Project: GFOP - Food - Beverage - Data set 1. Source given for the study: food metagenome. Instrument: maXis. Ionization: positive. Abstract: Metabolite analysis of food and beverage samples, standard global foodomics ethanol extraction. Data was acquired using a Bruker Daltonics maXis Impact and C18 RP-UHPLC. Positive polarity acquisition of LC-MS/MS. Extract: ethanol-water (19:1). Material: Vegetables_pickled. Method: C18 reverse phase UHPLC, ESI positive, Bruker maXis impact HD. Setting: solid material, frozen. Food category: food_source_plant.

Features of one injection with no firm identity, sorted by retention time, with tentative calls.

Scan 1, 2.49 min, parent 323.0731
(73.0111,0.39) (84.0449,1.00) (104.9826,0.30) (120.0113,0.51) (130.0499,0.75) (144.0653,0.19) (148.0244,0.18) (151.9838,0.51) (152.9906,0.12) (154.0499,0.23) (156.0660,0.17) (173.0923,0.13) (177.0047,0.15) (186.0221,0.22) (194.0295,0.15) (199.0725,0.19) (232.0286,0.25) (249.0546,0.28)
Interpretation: [M+H]+ of C11H18N2O5S2; best candidate, uncertain: gamma-glutamyl-S-allylmercaptocysteine, C=CCSSCC(NC(=O)CCC(N)C(=O)O)C(=O)O.
Assigned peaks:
73.0111 = C3H5S+
84.0449 = C4H6NO+
120.0113 = C3H6NO2S+
130.0499 = C5H8NO3+
144.0653 = C6H10NO3+
151.9838 = C3H6NO2S2+
154.0499 = C7H8NO3+
156.0660 = C7H10NO3+
173.0923 = C7H13N2O3+
177.0047 = C6H9O2S2+
186.0221 = C7H8NO3S+
194.0295 = C6H12NO2S2+
199.0725 = C8H11N2O4+
232.0286 = C8H10NO5S+ (C3H9NS lost)
249.0546 = C8H13N2O5S+ (C3H6S lost)
Structure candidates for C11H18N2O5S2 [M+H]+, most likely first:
gamma-glutamyl-S-allylmercaptocysteine, C=CCSSCC(NC(=O)CCC(N)C(=O)O)C(=O)O (68%)
other (32%)

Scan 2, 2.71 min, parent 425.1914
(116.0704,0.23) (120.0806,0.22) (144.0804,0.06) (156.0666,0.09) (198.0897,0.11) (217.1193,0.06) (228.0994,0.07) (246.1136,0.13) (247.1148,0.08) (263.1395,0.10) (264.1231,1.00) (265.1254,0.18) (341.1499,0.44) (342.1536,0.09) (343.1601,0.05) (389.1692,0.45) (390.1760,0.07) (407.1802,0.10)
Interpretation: Ion formula probably C20H29N2O8+.
Assigned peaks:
116.0704 = C5H10NO2+
120.0806 = C8H10N+
144.0804 = C10H10N+
156.0666 = C7H10NO3+
198.0897 = C10H14O4+•
217.1193 = C9H17N2O4+
246.1136 = C14H16NO3+
263.1395 = C14H19N2O3+
264.1231 = C14H18NO4+
341.1499 = C19H21N2O4+ (CH8O4 lost)
389.1692 = C20H25N2O6+ (2 H2O lost)
407.1802 = C20H27N2O7+ (H2O lost)
Structure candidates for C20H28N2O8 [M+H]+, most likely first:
O=C(CNC(Cc1ccccc1)C(=O)N1CCCC1C(=O)O)C(O)C(O)C(O)CO (in silico) (17%)
other (83%)

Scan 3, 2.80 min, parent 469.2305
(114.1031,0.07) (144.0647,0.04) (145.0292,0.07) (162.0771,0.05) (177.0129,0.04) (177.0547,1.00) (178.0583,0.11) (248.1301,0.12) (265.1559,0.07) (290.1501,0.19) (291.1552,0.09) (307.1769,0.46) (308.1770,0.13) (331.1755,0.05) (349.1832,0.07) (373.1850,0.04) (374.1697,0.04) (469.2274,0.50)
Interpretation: Ion C21H33N4O8+, likely [M+H]+ of C21H32N4O8; structure open.
Assigned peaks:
114.1031 = C5H12N3+
144.0647 = C6H10NO3+
145.0292 = C9H5O2+
162.0771 = C6H12NO4+
177.0547 = C10H9O3+
248.1301 = C17H16N2+•
265.1559 = C14H21N2O3+
290.1501 = C15H20N3O3+
307.1769 = C15H23N4O3+
308.1770 = C19H22N3O+
469.2274 = C21H33N4O8+ precursor

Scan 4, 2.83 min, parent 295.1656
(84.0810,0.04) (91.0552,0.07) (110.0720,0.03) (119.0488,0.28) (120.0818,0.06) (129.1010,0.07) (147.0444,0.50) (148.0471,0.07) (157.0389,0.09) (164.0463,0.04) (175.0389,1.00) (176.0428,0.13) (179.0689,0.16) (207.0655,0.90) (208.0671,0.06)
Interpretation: Ion formula C15H23N2O4+; adduct and structure open.
Assigned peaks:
91.0552 = C7H7+
119.0488 = C8H7O+
120.0818 = C8H10N+
147.0444 = C9H7O2+
157.0389 = C9H5N2O+
207.0655 = C11H11O4+ (C4H12N2 lost)

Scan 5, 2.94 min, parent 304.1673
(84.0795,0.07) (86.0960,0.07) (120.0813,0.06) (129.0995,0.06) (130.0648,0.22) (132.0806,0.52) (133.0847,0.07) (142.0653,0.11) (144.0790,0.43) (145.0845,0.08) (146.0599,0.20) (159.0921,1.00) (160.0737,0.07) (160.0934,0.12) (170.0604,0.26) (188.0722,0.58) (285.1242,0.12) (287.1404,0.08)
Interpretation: Tentatively Val-trp, CC(C)C(N)C(=O)NC(Cc1c[nH]c2ccccc12)C(=O)O or a related isomer (C16H21N3O3, [M+H]+). Likely class: Carboxylic acids and derivatives.
Assigned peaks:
86.0960 = C5H12N+
120.0813 = C8H10N+
130.0648 = C9H8N+
132.0806 = C9H10N+
142.0653 = C10H8N+
146.0599 = C9H8NO+
159.0921 = C10H11N2+
170.0604 = C11H8NO+
287.1404 = C16H19N2O3+ (NH3 lost)
Structure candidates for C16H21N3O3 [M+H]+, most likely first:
Val-trp, CC(C)C(N)C(=O)NC(Cc1c[nH]c2ccccc12)C(=O)O (58%)
2-(2-aminopentanoylamino)-3-(1H-indol-3-yl)propanoic acid, CCCC(N)C(=O)NC(Cc1c[nH]c2ccccc12)C(=O)O (7%)
tryptophylvaline, CC(C)C(NC(=O)C(N)Cc1c[nH]c2ccccc12)C(=O)O (4%)
other (31%)

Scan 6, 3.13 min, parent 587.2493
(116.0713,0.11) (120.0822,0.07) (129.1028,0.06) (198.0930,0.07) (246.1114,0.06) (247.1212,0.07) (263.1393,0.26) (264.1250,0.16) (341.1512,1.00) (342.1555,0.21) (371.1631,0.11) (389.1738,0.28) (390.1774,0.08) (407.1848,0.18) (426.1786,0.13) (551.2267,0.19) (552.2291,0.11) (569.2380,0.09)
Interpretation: Ion formula probably C26H39N2O13+.
Assigned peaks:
116.0713 = C5H10NO2+
129.1028 = C6H13N2O+
246.1114 = C14H16NO3+
263.1393 = C14H19N2O3+
264.1250 = C17H16N2O+•
389.1738 = C25H25O4+
407.1848 = C25H27O5+
426.1786 = C23H26N2O6+•
551.2267 = C26H35N2O11+ (2 H2O lost)
552.2291 = C26H36N2O11+•

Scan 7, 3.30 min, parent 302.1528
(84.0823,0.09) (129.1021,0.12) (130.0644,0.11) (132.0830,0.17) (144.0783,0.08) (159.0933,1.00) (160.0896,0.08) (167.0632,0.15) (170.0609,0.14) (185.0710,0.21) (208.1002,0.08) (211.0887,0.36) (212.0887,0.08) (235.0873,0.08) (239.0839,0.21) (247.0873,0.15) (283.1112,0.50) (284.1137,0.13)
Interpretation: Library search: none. No formula scored well. Precursor loses C3H9NO2 to 211.0887. By mass alone: 130.0644 C9H8N+.

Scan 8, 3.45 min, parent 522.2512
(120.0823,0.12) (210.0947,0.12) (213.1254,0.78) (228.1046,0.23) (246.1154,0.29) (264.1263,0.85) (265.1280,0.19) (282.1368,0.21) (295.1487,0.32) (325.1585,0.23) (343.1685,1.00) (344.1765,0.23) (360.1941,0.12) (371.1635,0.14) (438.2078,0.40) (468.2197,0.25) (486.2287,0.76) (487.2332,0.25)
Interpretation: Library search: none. No formula scored well. Precursor loses 2 H2O to 486.2287, 3 H2O to 468.2197.

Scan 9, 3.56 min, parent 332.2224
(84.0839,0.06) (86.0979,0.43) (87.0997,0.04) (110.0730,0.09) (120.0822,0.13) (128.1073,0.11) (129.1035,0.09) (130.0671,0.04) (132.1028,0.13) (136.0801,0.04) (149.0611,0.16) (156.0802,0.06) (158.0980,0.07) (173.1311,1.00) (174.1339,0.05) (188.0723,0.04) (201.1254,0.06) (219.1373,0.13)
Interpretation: Ion formula probably C20H30NO3+. The call may need more than this one scan.

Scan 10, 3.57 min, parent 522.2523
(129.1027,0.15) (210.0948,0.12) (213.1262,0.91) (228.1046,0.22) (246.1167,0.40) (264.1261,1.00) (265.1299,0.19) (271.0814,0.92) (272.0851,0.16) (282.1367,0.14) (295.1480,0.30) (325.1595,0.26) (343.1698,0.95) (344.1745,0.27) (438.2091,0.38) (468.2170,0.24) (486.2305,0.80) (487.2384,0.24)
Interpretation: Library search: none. No formula scored well. Precursor loses 2 H2O to 486.2305. By mass alone: 129.1027 C6H13N2O+.

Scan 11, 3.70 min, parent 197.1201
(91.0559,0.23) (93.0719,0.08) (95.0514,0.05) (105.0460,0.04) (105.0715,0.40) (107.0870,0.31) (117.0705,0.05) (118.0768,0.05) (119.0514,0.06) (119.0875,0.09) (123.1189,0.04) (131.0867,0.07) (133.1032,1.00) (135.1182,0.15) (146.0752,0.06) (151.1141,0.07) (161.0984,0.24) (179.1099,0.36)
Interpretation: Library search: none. No formula scored well. Precursor loses H2O to 179.1099, 2 H2O to 161.0984, CH2O2 + H2O to 133.1032.

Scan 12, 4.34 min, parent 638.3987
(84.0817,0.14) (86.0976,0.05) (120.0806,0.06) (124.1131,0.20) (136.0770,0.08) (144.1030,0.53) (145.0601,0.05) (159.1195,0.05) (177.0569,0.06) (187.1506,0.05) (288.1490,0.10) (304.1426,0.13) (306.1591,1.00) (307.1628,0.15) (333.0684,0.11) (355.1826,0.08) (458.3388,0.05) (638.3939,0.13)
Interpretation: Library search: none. No formula scored well. By mass alone: 145.0601 C5H9N2O3+, 120.0806 C8H10N+, 84.0817 C5H10N+.

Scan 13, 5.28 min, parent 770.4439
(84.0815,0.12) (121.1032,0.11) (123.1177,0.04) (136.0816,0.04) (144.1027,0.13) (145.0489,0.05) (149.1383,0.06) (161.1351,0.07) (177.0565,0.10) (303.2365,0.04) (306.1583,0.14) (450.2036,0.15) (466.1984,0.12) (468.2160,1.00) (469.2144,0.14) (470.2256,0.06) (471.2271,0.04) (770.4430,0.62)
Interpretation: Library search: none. No formula scored well. By mass alone: 144.1027 C7H14NO2+, 84.0815 C5H10N+.

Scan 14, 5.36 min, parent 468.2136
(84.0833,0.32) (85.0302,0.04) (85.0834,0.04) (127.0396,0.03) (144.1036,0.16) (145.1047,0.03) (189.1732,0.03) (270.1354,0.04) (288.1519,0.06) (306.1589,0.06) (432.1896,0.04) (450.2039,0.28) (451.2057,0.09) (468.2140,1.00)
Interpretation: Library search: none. No formula scored well. Precursor loses H2O to 450.2039, C6H10O5 to 306.1589. By mass alone: 127.0396 C6H7O3+.

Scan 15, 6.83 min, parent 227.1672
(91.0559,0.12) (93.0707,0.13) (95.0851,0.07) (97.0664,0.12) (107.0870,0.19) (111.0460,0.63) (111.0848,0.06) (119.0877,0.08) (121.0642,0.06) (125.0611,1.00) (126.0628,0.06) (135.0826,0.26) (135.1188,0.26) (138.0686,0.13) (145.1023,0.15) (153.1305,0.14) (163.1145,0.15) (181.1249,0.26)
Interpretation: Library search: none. No formula scored well. Precursor loses C2H6O to 181.1249.

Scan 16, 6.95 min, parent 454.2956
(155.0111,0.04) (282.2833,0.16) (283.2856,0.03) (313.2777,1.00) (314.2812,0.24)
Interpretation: Ion formula probably C21H45NO7P+. A better scan would help confirm this. Much of the strong signal is not assigned to this ion.

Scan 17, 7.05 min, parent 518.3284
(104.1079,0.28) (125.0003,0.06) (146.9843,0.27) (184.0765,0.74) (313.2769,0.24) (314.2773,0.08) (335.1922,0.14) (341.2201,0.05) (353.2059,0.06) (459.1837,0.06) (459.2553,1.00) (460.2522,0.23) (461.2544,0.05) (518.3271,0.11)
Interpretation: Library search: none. No formula scored well. Precursor loses C3H9N to 459.2553. By mass alone: 104.1079 C5H14NO+. Possible markers: 104.1079 (choline).

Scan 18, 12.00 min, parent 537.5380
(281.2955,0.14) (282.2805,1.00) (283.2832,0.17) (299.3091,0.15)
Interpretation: Tentatively N-[2-(hexadecanoylamino)ethyl]hexadecanamide, CCCCCCCCCCCCCCCC(=O)NCCNC(=O)CCCCCCCCCCCCCCC or a related isomer (C34H68N2O2, [M+H]+). Likely class: Fatty Acyls.
Assigned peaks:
281.2955 = C18H37N2+
282.2805 = C18H36NO+
Structure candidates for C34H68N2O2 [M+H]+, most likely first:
N-[2-(hexadecanoylamino)ethyl]hexadecanamide, CCCCCCCCCCCCCCCC(=O)NCCNC(=O)CCCCCCCCCCCCCCC (68%)
other (32%)

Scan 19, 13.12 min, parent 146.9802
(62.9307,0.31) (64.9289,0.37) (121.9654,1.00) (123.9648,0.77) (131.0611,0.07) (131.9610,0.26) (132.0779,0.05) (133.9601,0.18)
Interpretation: Reads as inorganic or metal-containing ion.
